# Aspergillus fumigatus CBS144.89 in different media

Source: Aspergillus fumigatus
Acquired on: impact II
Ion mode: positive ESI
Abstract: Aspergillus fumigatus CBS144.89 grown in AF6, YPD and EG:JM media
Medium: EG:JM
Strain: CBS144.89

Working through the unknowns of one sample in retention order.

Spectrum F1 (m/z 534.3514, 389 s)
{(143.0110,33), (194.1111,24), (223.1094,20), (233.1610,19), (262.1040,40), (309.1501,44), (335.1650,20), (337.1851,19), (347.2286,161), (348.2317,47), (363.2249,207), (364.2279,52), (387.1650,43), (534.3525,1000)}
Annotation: Ion formula probably C27H49N3NaO6+.

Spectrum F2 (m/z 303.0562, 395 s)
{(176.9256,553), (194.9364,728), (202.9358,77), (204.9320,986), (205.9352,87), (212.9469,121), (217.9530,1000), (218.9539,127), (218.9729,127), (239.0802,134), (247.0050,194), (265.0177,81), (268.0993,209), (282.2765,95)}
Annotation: Reads as inorganic or metal-containing ion.

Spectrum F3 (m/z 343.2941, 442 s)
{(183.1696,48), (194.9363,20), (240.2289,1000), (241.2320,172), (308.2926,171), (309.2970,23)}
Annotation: The ion is C19H39N2O3+. Some main peaks are unassigned, so the spectrum may be mixed.

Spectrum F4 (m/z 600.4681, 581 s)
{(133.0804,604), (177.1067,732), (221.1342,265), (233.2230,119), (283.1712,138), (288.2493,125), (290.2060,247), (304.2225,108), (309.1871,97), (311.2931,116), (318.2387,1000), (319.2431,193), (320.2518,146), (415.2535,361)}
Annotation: Ion formula probably C30H66NO10+.

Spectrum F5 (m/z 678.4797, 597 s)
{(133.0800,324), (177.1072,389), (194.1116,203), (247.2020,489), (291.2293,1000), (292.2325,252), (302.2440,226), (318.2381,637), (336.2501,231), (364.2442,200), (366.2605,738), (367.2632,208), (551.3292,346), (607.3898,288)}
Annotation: Ion formula probably C35H68NO11+.

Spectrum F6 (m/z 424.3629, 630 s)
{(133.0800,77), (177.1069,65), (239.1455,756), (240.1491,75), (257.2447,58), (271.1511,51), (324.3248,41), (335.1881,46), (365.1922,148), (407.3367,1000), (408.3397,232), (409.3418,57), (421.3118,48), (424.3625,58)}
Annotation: [M+NH4]+ of C22H46O6; probably Laureth-5, CCCCCCCCCCCCOCCOCCOCCOCCOCCO or a near isomer.

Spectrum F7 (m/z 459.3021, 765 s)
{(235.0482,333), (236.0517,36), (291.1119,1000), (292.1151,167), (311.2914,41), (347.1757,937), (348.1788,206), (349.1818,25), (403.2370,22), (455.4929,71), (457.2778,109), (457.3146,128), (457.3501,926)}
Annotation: The ion is C28H44O3P+. This scan alone may not settle the call.

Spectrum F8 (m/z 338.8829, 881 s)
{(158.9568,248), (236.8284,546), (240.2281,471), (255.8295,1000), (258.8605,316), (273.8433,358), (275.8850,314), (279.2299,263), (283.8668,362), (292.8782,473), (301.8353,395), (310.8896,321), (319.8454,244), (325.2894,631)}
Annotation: Reads as inorganic or metal-containing ion.
